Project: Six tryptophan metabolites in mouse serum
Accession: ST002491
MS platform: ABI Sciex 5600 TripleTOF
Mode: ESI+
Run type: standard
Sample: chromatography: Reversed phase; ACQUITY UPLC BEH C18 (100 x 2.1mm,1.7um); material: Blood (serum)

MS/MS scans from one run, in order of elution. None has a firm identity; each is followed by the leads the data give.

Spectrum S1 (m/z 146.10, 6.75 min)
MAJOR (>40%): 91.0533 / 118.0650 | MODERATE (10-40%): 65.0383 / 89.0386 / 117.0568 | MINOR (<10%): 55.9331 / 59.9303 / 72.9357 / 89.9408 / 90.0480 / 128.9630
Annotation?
Reads as inorganic or metal-containing ion. A better scan would help confirm this. Estimated probability 0.78.

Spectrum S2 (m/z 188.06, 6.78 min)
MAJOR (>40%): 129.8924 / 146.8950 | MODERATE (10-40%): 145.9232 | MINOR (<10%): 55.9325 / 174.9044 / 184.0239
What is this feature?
Reads as inorganic or metal-containing ion. Estimated probability 0.80. The spectrum may be mixed.

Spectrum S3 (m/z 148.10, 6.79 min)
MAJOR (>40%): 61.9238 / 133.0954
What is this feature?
Reads as inorganic or metal-containing ion. A better scan would help confirm this. Estimated probability 0.78. The spectrum may be mixed.

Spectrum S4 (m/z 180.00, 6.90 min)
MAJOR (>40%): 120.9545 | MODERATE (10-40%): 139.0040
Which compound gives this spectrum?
Reads as inorganic or metal-containing ion. A better scan would help confirm this. Estimated probability 0.78.

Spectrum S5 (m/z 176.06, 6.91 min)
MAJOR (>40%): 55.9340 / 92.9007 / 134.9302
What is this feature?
Reads as inorganic or metal-containing ion. A better scan would help confirm this. Estimated probability 0.78.

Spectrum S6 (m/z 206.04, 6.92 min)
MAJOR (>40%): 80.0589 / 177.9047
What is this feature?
Reads as inorganic or metal-containing ion. A better scan would help confirm this. Estimated probability 0.78.

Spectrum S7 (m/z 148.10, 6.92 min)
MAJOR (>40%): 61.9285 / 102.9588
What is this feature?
Reads as inorganic or metal-containing ion. A better scan would help confirm this. Estimated probability 0.78.

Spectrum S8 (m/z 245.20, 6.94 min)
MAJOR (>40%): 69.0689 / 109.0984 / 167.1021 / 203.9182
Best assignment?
Reads as inorganic or metal-containing ion. A better scan would help confirm this. Estimated probability 0.78.

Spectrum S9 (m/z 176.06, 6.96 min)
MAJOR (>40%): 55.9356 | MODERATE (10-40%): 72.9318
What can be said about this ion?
Reads as inorganic or metal-containing ion. A better scan would help confirm this. Estimated probability 0.78.

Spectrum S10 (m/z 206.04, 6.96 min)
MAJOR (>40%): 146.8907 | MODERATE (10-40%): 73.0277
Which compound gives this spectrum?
Reads as inorganic or metal-containing ion. A better scan would help confirm this. Estimated probability 0.78.

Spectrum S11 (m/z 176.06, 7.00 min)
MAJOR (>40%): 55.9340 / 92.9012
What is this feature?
Reads as inorganic or metal-containing ion. A better scan would help confirm this. Estimated probability 0.78.

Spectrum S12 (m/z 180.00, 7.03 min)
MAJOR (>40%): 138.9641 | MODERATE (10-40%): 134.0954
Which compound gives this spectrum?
Reads as inorganic or metal-containing ion. A better scan would help confirm this. Estimated probability 0.78.

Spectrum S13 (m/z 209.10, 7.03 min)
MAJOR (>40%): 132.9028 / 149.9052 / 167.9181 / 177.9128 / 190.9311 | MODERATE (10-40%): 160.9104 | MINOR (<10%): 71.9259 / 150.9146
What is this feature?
Reads as inorganic or metal-containing ion. Estimated probability 0.80.

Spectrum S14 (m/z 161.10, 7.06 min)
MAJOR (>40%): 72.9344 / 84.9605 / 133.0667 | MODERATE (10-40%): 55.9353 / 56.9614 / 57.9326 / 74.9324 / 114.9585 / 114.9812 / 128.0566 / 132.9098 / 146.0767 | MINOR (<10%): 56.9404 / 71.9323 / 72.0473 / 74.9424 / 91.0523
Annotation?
Reads as inorganic or metal-containing ion. A better scan would help confirm this. Estimated probability 0.78.

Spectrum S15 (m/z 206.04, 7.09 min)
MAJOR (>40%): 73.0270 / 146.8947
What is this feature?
Reads as inorganic or metal-containing ion. A better scan would help confirm this. Estimated probability 0.78.

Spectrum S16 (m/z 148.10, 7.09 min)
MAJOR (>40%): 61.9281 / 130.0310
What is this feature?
Reads as inorganic or metal-containing ion. A better scan would help confirm this. Estimated probability 0.78.
